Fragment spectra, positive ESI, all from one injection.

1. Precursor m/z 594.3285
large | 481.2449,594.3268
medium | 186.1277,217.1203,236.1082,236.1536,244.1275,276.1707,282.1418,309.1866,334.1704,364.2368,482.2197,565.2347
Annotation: Ion formula probably C30H45N5NaO6+. Another ion of the same compound would help confirm this. Estimated probability 0.53. RT = 204 s.
Peak formulas, by exact mass: 186.1277 = C13H16N+; 482.2197 = C24H33N3NaO6+ (loss of C6H12N2); 594.3268 = precursor

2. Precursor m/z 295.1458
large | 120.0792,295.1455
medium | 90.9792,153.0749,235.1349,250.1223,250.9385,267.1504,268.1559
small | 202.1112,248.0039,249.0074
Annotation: Ion formula probably C18H19N2O2+. A better scan would help confirm this. Estimated probability 0.72. RT = 217 s.
Peak formulas, by exact mass: 120.0792 = C8H10N+ (loss of C10H9NO2); 250.1223 = C17H16NO+ (loss of CH3NO); 267.1504 = C17H19N2O+ (loss of CO); 295.1455 = precursor

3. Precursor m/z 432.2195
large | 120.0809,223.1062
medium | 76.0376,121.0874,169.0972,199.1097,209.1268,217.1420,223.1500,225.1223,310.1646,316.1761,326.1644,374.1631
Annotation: Small ions: 120.0809 C8H10N+, 76.0376 C2H6NO2+. Possible markers: 120.0809 (phenylalanine immonium). RT = 206 s

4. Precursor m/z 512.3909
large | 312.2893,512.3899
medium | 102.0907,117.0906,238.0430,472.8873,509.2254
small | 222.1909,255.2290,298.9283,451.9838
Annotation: Ranked ion formulas (unconfirmed): C29H54NO6+ (64% of fragment height). RT = 371 s

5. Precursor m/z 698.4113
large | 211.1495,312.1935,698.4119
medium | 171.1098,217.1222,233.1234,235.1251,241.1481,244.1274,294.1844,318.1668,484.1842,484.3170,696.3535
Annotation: Ion C32H56N7O10+, likely [M+H]+ of C32H55N7O10; structure open. A better scan would help confirm this. Estimated probability 0.86. RT = 151 s.
Peak formulas, by exact mass: 217.1222 = C14H17O2+; 233.1234 = C8H17N4O4+; 241.1481 = C7H21N4O5+; 698.4119 = precursor

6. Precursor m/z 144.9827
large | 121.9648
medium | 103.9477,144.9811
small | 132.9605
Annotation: Ion formula C5H2N2NaS+; adduct and structure open. Some main peaks are unassigned, so the spectrum may be mixed. RT = 352 s

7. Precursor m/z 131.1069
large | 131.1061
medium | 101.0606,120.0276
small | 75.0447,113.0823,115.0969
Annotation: Ion formula probably C7H15O2+. RT = 236 s

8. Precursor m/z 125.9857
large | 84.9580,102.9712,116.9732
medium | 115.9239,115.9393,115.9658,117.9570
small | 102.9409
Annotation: Likely inorganic or metal-containing ion. Estimated probability 0.80. RT = 600 s

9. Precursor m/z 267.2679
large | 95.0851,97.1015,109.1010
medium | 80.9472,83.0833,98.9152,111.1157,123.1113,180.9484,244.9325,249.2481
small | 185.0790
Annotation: Ion formula probably C18H35O+. May be an in-source fragment. Estimated probability 0.85. RT = 493 s.
Peak formulas, by exact mass: 95.0851 = C7H11+ (loss of C11H24O); 97.1015 = C7H13+ (loss of C11H22O); 109.1010 = C8H13+ (loss of C10H22O); 111.1157 = C8H15+ (loss of C10H20O)

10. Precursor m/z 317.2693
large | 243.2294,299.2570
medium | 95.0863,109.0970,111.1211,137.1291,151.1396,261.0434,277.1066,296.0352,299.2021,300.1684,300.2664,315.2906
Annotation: A weak lead: MG 15:0, C18H36O4, [M+H]+. Some main peaks are unassigned, so the spectrum may be mixed. RT = 354 s

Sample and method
Species: Staphylococcus aureus
Acquired on: maXis
Extract: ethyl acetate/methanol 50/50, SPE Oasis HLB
Clinical group: atopic dermatitis
Material: bacterial isolate extract
Project: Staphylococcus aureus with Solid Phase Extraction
